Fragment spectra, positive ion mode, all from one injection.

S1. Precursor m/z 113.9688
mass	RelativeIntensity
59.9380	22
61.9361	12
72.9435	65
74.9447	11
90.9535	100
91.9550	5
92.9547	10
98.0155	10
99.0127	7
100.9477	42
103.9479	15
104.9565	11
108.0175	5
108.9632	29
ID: Reads as inorganic or metal-containing ion. Estimated probability 0.80. Observed at 12.4 min.

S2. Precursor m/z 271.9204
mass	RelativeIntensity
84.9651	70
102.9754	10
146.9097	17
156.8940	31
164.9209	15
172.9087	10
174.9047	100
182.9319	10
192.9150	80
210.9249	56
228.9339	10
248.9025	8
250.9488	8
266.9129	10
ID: Reads as inorganic or metal-containing ion. Estimated probability 0.80. Observed at 12.5 min.

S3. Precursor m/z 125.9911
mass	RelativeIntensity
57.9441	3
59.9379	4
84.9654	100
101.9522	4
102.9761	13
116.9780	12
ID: Reads as inorganic or metal-containing ion. Estimated probability 0.80. Observed at 12.4 min.

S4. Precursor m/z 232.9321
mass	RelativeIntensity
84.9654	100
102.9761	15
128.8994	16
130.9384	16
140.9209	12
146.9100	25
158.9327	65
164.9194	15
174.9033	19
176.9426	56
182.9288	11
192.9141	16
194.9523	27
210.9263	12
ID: Reads as inorganic or metal-containing ion. Estimated probability 0.80. Observed at 12.5 min.

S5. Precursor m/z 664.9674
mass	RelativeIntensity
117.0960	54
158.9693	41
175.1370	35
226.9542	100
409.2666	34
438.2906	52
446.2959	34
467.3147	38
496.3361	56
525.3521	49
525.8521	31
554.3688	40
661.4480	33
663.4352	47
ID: Reads as inorganic or metal-containing ion. This scan alone may not settle the call. Estimated probability 0.78. Observed at 11.6 min.

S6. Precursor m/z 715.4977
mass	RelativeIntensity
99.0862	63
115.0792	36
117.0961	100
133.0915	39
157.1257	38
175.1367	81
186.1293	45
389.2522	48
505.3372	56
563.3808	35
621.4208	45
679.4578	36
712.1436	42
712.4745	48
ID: Not annotated. Observed at 10.1 min.

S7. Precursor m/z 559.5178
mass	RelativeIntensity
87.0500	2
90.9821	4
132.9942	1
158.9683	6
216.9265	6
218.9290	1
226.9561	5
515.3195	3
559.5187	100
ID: Reads as inorganic or metal-containing ion. Estimated probability 0.80. Observed at 11.5 min.

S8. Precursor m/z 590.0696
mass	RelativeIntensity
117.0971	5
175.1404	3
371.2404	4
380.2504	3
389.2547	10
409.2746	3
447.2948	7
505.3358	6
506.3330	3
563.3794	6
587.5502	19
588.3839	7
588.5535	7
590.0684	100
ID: Reads as inorganic or metal-containing ion. This scan alone may not settle the call. Estimated probability 0.78. Observed at 10.1 min.

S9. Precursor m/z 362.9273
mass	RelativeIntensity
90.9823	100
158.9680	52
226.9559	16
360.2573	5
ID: Reads as inorganic or metal-containing ion. Estimated probability 0.80. Observed at 11.8 min.

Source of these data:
Sample origin: Mus musculus
Mass spectrometer: impact
Study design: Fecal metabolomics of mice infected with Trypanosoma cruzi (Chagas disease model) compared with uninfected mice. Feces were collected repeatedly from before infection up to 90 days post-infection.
Material: feces
Health: Chagas disease (infected)
Latitude and longitude as deposited: 32.84 N, 117.26 W
Infection phase: pre
Treatment: Trypanosoma cruzi infection (CL+Luc)
Extract: 50% methanol
Method: LC-MS C18 positive ESI, maXis Impact
Time: day 0 post-infection
Tags: Chagas, fecal, Trypanosoma cruzi
Accession: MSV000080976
